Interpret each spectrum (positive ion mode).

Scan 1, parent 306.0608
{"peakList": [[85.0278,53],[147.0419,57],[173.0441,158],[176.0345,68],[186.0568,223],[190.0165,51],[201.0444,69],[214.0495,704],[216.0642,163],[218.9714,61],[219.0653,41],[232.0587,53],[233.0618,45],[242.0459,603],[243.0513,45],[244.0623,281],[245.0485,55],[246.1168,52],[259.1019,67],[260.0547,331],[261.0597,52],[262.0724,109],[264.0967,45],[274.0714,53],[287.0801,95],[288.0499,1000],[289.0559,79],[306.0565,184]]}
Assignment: Likely formula C14H11NO7 ([M+H]+, ion C14H12NO7+). It comes off at 117 s.
Chance of each structure for C14H11NO7 [M+H]+: 2-[(8-methoxy-2-oxochromen-3-yl)amino]but-2-enedioic acid, COc1cccc2cc(NC(=CC(=O)O)C(=O)O)c(=O)oc12 (0.08); 2-[(6-methoxy-2-oxochromen-3-yl)amino]but-2-enedioic acid, COc1ccc2oc(=O)c(NC(=CC(=O)O)C(=O)O)cc2c1 (0.03); other (0.89)
Fragment ions: 288.0499 = C14H10NO6+; 262.0724 = C13H12NO5+; 260.0547 = C13H10NO5+; 242.0459 = C13H8NO4+; 219.0653 = C12H11O4+; 216.0642 = C12H10NO3+; 214.0495 = C12H8NO3+; 176.0345 = C9H6NO3+; 85.0278 = C4H5O2+

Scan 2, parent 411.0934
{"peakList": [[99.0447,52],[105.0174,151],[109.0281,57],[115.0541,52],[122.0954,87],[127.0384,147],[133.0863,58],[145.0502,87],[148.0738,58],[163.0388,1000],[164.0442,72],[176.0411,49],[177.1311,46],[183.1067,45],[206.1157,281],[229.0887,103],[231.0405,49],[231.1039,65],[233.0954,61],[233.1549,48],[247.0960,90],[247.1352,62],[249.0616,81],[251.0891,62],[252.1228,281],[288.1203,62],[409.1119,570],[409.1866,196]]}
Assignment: Ion formula C18H19O11+; adduct and structure open. A better scan would help confirm this. It comes off at 117 s.

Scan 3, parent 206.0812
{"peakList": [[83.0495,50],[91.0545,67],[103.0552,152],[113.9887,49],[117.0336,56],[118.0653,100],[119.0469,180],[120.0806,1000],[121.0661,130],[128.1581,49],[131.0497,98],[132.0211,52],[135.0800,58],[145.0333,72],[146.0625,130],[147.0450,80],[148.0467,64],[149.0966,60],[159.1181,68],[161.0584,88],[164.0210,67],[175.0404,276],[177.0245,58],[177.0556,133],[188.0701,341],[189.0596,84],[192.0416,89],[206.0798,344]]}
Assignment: Likely formula C11H11NO3 ([M+H]+, ion C11H12NO3+). A better scan would help confirm this. It comes off at 118 s.
Fragment ions: 206.0798 = C11H12NO3+ (precursor); 188.0701 = C11H10NO2+; 177.0556 = C10H9O3+; 147.0450 = C9H7O2+; 135.0800 = C9H11O+; 131.0497 = C9H7O+; 120.0806 = C8H10N+; 118.0653 = C8H8N+; 117.0336 = C8H5O+; 103.0552 = C8H7+; 91.0545 = C7H7+; 83.0495 = C5H7O+

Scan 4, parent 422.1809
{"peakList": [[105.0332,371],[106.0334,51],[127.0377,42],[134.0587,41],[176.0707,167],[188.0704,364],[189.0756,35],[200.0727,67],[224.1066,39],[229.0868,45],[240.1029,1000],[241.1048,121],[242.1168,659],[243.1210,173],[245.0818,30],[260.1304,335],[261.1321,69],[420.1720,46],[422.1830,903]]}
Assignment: Likely formula C21H27NO8 ([M+H]+, ion C21H28NO8+). Class: Quinolines and derivatives. A better scan would help confirm this. It comes off at 118 s.
Fragment ions: 422.1830 = C21H28NO8+ (precursor); 242.1168 = C15H16NO2+; 240.1029 = C15H14NO2+; 229.0868 = C14H13O3+; 188.0704 = C11H10NO2+; 176.0707 = C10H10NO2+; 105.0332 = C7H5O+

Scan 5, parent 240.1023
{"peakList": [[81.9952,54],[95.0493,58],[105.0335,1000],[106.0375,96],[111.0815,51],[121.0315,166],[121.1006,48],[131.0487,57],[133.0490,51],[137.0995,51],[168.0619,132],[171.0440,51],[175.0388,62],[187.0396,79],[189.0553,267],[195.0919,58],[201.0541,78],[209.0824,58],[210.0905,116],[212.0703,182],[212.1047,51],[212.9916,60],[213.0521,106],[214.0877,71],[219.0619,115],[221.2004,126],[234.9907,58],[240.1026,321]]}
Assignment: Likely formula C15H13NO2 ([M+H]+, ion C15H14NO2+). It comes off at 119 s.
Chance of each structure for C15H13NO2 [M+H]+: 3-oxo-N,3-diphenylpropanamide, O=C(CC(=O)c1ccccc1)Nc1ccccc1 (0.06); n-(2-oxo-2-phenylethyl)benzamide, O=C(CNC(=O)c1ccccc1)c1ccccc1 (0.04); other (0.90)
Fragment ions: 240.1026 = C15H14NO2+ (precursor); 212.0703 = C13H10NO2+; 210.0905 = C14H12NO+; 171.0440 = C11H7O2+; 131.0487 = C9H7O+; 105.0335 = C7H5O+; 95.0493 = C6H7O+

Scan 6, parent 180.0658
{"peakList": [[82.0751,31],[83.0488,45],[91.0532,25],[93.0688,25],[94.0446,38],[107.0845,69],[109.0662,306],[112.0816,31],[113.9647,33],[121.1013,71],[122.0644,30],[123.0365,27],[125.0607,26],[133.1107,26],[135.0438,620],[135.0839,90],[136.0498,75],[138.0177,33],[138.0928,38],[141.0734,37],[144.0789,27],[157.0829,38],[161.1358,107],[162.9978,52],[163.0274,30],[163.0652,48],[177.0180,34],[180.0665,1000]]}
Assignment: Ion formula C9H10NO3+; adduct and structure open. It comes off at 122 s.

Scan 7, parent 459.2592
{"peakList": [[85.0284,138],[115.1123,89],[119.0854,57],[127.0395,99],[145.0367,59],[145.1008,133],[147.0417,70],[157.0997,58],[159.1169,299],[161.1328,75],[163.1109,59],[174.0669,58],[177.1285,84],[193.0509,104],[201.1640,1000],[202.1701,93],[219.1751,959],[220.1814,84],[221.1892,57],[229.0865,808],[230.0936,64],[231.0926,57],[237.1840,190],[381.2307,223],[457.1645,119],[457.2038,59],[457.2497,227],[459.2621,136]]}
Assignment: Likely formula C23H38O9 ([M+H]+, ion C23H39O9+). It comes off at 122 s.
Fragment ions: 459.2621 = C23H39O9+ (precursor); 237.1840 = C15H25O2+; 229.0865 = C14H13O3+; 221.1892 = C15H25O+; 219.1751 = C15H23O+; 201.1640 = C15H21+; 163.1109 = C11H15O+; 161.1328 = C12H17+; 159.1169 = C12H15+; 145.1008 = C11H13+; 127.0395 = C6H7O3+; 119.0854 = C9H11+; 115.1123 = C7H15O+; 85.0284 = C4H5O2+

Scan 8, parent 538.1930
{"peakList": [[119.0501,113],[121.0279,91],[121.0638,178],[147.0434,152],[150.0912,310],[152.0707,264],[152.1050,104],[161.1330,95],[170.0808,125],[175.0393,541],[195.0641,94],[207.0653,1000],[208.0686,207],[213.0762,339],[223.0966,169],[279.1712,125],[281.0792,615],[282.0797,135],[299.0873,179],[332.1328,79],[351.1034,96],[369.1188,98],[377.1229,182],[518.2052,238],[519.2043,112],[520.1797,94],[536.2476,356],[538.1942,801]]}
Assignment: Likely formula C25H31NO12 ([M+H]+, ion C25H32NO12+). It comes off at 123 s.
Chance of each structure for C25H31NO12 [M+H]+: COc1cc(C=CC(=O)OCC2OC(OCc3cnc(C)c(O)c3CO)C(O)C(O)C2O)cc(OC)c1O (in silico) (0.10); other (0.90)
Fragment ions: 538.1942 = C25H32NO12+ (precursor); 520.1797 = C25H30NO11+; 377.1229 = C19H21O8+; 369.1188 = C17H21O9+; 332.1328 = C14H22NO8+; 281.0792 = C17H13O4+; 223.0966 = C12H15O4+; 213.0762 = C10H13O5+; 207.0653 = C11H11O4+; 195.0641 = C10H11O4+; 175.0393 = C10H7O3+; 170.0808 = C8H12NO3+; 161.1330 = C12H17+; 152.0707 = C8H10NO2+; 150.0912 = C9H12NO+; 147.0434 = C9H7O2+; 121.0638 = C8H9O+; 121.0279 = C7H5O2+; 119.0501 = C8H7O+

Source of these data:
Sample origin: Citrus sinensis
Acquired on: maXis 4G
Preparation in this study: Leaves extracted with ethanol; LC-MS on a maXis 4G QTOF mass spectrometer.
Study design: Leaf tissue of sweet orange trees from orchards was profiled by untargeted metabolomics. Trees include huanglongbing (greening) affected trees and survivor trees with modest decline.
Material: leaf
Extract: ethanol
Method: maXis 4G LC-MS
Data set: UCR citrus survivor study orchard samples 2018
